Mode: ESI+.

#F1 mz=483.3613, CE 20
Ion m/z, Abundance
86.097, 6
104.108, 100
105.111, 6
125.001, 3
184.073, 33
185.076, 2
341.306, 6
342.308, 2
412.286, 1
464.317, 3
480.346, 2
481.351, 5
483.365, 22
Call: Probably LPC O-16:0, C24H52NO6P, as [M+H]+. The selected precursor is its M+1 isotope peak. Confidence 0.76. The spectrum may be mixed. RT = 353 s

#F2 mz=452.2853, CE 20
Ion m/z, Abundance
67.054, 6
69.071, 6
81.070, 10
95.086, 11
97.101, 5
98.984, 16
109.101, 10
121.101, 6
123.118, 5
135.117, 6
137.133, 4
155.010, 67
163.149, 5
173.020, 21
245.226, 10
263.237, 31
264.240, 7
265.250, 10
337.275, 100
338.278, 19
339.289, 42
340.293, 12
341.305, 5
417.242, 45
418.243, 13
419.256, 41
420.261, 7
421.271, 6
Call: Fragments with one fitting formula: 97.101 C7H13+, 69.071 C5H9+. No confident formula. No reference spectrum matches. RT = 418 s

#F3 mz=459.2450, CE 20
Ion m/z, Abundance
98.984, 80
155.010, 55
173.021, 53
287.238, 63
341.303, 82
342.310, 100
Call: Ion formula probably C21H41NaO7P+. This ion alone may not settle the call. Confidence 0.90. RT = 381 s

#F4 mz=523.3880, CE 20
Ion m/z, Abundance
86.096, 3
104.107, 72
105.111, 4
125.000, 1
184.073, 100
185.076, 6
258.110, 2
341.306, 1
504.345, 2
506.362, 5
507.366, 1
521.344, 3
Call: Fragments with one fitting formula: 104.107 C5H14NO+. Commonly read as 104.107 (choline), though other structures fit. Ranked ion formulas (unconfirmed): C26H56N2O6P+, score 0.46. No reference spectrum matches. RT = 411 s

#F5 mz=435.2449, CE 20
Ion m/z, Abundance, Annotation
155.011, 100, 
337.274, 96, C21H37O3+ loss of H3PO4
339.288, 55, C21H39O3+ loss of HO4P
Call: Probably LPA 18:2, C21H39O7P, as [M+H]+. Confidence 0.84. RT = 438 s

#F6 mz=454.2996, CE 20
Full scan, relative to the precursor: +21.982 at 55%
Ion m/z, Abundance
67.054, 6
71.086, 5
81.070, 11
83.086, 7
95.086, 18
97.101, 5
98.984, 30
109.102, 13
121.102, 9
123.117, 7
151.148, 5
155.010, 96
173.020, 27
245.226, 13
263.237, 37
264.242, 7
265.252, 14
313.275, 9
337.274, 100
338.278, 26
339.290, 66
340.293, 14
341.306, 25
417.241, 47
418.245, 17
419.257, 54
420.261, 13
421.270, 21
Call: Fragments with one fitting formula: 95.086 C7H11+, 83.086 C6H11+. No confident formula. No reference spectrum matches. RT = 383 s

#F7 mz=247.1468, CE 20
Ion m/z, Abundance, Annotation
118.065, 23, C8H8N+
144.081, 22, C10H10N+
146.060, 98, C9H8NO+
147.063, 10, 
188.070, 100, C11H10NO2+ loss of C3H9N
189.075, 14, 
Call: The ion is C14H19N2O2+. A better scan would help confirm this. Confidence 0.95. RT = 433 s

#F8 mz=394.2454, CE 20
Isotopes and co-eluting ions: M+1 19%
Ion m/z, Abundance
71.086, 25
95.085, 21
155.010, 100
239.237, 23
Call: The ion is C19H38O6P+. The selected precursor is its M+1 isotope peak. Confidence 0.93. RT = 381 s

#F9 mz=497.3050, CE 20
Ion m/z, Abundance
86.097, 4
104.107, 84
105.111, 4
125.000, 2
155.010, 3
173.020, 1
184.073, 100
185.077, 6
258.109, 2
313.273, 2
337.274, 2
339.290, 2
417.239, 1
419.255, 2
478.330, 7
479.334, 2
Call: Fragments with one fitting formula: 104.107 C5H14NO+. Commonly read as 104.107 (choline), though other structures fit. Ranked ion formulas (unconfirmed): C26H45N2O5S+, score 0.26. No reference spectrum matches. The spectrum may be mixed. RT = 434 s

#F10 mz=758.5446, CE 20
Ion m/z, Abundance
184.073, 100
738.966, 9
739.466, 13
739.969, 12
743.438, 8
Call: Ranked ion formulas (unconfirmed): C45H77NO6P+, score 0.09. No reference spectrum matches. RT = 415 s

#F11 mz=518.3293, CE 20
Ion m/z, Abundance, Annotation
86.097, 7, C5H12N+
104.107, 97, C5H14NO+
184.073, 100, C5H15NO4P+
459.249, 11, C23H40O7P+ loss of C3H9N
460.254, 5, 
502.328, 6, 
504.345, 7, 
518.324, 21, precursor
Call: C26H49NO7P+; most likely C26H48NO7P as [M+H]+. No structure assigned. Likely class: Glycerophospholipids. Confidence 0.89. RT = 450 s

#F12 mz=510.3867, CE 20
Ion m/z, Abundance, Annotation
86.097, 5, C5H12N+
104.108, 100, C5H14NO+
105.111, 4, 
125.000, 4, 
184.073, 45, C5H15NO4P+
185.076, 3, 
492.344, 3, 
508.377, 54, 
510.391, 31, precursor
Call: C26H57NO6P+; most likely C26H56NO6P as [M+H]+. No structure assigned. Confidence 0.98. The spectrum may be mixed. RT = 413 s

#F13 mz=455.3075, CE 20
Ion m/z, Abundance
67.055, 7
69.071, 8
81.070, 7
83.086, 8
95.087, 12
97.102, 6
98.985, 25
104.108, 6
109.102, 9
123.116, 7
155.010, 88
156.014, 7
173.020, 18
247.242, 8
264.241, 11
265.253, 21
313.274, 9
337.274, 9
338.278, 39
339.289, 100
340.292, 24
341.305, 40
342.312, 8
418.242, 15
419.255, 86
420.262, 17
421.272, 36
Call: Fragments with one fitting formula: 104.108 C5H14NO+, 97.102 C7H13+, 95.087 C7H11+, 83.086 C6H11+, 69.071 C5H9+. No confident formula. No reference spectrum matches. RT = 394 s

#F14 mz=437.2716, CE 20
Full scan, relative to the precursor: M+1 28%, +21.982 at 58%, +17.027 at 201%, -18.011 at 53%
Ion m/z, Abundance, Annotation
81.070, 18, C6H9+
98.985, 42, H4O4P+
155.011, 100, C3H8O5P+
173.021, 22, C3H10O6P+
263.237, 32, C18H31O+
265.254, 20, C18H33O+
266.284, 32, 
337.274, 87, C21H37O3+ loss of H5O4P
339.290, 63, C21H39O3+ loss of H3PO4
341.307, 19, C21H41O3+ loss of HO4P
417.236, 27, 
419.258, 41, C21H40O6P+ loss of H2O
Call: C21H42O7P+; most likely C21H41O7P as [M+H]+. No structure assigned. Likely class: Glycerophospholipids. Confidence 0.85. RT = 357 s

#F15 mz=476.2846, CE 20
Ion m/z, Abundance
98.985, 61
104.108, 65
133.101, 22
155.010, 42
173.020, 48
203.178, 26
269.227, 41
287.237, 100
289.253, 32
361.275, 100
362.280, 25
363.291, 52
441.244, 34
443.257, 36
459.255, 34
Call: Fragments with one fitting formula: 104.108 C5H14NO+. Commonly read as 104.108 (choline), though other structures fit. Ranked ion formulas (unconfirmed): C27H39N3NaO3+, score 0.09. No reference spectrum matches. RT = 410 s

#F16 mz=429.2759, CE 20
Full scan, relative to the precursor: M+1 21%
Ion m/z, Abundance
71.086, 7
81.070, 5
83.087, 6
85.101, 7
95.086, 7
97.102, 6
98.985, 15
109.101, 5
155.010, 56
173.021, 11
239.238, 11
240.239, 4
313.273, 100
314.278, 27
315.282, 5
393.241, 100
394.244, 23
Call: Ion formula probably C19H43NO7P+. The selected precursor is its M+1 isotope peak. Confidence 0.68. RT = 397 s

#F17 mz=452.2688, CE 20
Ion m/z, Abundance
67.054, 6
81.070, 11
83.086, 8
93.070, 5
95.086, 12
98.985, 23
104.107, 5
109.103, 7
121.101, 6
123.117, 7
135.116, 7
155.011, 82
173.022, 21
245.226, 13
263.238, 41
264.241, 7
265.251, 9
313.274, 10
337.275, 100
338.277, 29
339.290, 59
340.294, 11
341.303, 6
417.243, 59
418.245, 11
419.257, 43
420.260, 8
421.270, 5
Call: Fragments with one fitting formula: 109.103 C8H13+, 95.086 C7H11+, 83.086 C6H11+. No confident formula. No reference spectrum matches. RT = 369 s

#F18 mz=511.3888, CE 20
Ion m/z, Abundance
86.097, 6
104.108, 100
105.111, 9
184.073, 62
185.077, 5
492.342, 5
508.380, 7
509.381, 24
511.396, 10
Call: Fragments with one fitting formula: 104.108 C5H14NO+, 86.097 C5H12N+. Commonly read as 104.108 (choline), though other structures fit. No confident formula. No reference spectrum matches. The spectrum may be mixed. RT = 411 s

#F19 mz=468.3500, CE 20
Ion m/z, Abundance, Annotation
86.097, 8, C5H12N+
104.107, 100, C5H14NO+
105.111, 5, 
184.073, 100, C5H15NO4P+
185.075, 6, 
393.240, 6, 
450.301, 7, 
466.331, 6, 
Call: Tentatively the lipid LPC O-15:0 (C23H50NO6P, [M+H]+). Confidence 0.60. The spectrum may be mixed. RT = 404 s

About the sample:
Sample origin: Homo sapiens
MS platform: Bruker Impact II QqTOF
Method: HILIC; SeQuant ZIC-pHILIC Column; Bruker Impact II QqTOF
Clinical group: compensated NAFLD-related cirrhosis
Material: serum
Run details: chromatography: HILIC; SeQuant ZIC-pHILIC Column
Dataset: Cirrhosis-related metabolomics study
